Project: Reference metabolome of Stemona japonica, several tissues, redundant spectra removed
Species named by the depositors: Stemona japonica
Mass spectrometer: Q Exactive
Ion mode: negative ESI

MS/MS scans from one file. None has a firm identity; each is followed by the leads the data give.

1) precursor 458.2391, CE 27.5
59.014[999] "C2H3O2-"
60.017[74]
61.988[184]
71.014[228] "C3H3O2-"
73.029[112] "C3H5O2-"
85.029[108] "C4H5O2-"
89.025[94] "C3H5O3-"
101.024[179] "C4H5O3-"
113.024[167] "C5H5O3-"
116.929[74]
161.045[177] "C6H9O5-"
191.056[117] "C7H11O6-"
235.170[61] "C15H23O2-"
415.233[236] "C21H35O8- loss of HNCO"
Call: Best ion formula, uncertain: C22H36NO9-. Confidence 0.75.

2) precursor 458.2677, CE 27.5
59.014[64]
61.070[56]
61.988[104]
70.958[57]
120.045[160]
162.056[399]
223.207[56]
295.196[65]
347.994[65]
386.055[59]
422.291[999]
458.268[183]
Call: Losses from the precursor: HCl to 422.291. Small ions: 59.014 C2H3O2-.

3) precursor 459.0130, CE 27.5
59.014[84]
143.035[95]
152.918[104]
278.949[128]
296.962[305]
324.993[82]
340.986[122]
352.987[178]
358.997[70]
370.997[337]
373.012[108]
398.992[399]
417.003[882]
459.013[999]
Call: Ranked ion formulas (unconfirmed): C11H15N4O12S2- 0.12. Losses from the precursor: C2H2O to 417.003, C2H4O2 to 398.992, C3H2O3 to 373.012, C6H12O6 to 278.949. Small ions: 59.014 C2H3O2-.

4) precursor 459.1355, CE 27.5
59.014[47] "C2H3O2-"
72.009[32]
73.029[384] "C3H5O2-"
74.025[49]
89.024[46] "C3H5O3-"
99.009[48] "C4H3O3-"
117.019[999] "C4H5O4-"
118.051[232]
341.109[58] "C12H21O11- loss of C4H6O4"
Call: C16H27O15-; most likely C16H28O15 as [M-H]-. No structure assigned. Confidence 0.84.

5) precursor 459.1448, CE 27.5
61.988[44]
93.035[365] "C6H5O-"
137.024[999] "C7H5O3-"
Call: Best ion formula, uncertain: C27H23O7-. Confidence 0.57.

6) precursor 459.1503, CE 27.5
59.014[48] "C2H3O2-"
69.035[97] "C4H5O-"
71.014[38]
113.024[571] "C5H5O3-"
122.037[40]
128.035[158]
150.032[40]
153.019[152] "C7H5O4-"
153.056[51] "C8H9O3-"
168.043[238] "C8H8O4-•"
183.066[999] "C9H11O4-"
184.070[32]
429.199[36]
Call: C20H27O12-; most likely C20H28O12 as [M-H]-. No structure assigned. Confidence 0.88.

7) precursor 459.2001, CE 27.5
59.014[999] "C2H3O2-"
71.014[176] "C3H3O2-"
73.029[91] "C3H5O2-"
85.030[77] "C4H5O2-"
99.045[199] "C5H7O2-"
101.024[175] "C4H5O3-"
113.025[115] "C5H5O3-"
125.024[180] "C6H5O3-"
167.035[128] "C8H7O4-"
211.077[145] "C14H11O2-"
415.307[116]
417.249[95]
423.223[250] "C19H35O10- loss of HCl"
459.199[205] "precursor"
Call: [M+Cl]- of C19H36O10; a weak lead is CCCCCCCCOC1OC(COC2OCC(O)C(O)C2O)C(O)C(O)C1O or something close to it. Confidence 0.55.
Ranked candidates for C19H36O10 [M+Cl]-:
- CCCCCCCCOC1OC(COC2OCC(O)C(O)C2O)C(O)C(O)C1O: 6%
- CCCCCCCCOC1OC(CO)C(O)C(O)C1OC1OCC(O)C(O)C1O: 6%
- CCCCCCCCOC1OC(COC2OC(CO)C(O)C2O)C(O)C(O)C1O: 4%
- CCCCCCCCOC1OC(C(CO)OC2OC(CO)C(O)C2O)C(O)C1O: 4%
- other: 80%

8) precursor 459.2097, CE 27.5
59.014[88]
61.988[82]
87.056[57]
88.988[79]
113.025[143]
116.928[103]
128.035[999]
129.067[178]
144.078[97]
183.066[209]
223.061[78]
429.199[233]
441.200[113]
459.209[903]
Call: Ranked ion formulas (unconfirmed): C19H31N4O9- 0.74. If right, neutral C19H32N4O9, [M-H]-. Under C19H31N4O9-: fragment formulas: 441.200 C19H29N4O8-, 429.199 C18H29N4O8-, 223.061 C11H11O5-, 183.066 C9H11O4-, 144.078 C5H10N3O2-, 129.067 C5H9N2O2-, 128.035 C5H6NO3-, 113.025 C5H5O3-, 88.988 C2HO4-, 87.056 C3H7N2O-, 59.014 C2H3O2-. Losses from the precursor: H2O to 441.200, CH2O to 429.199.
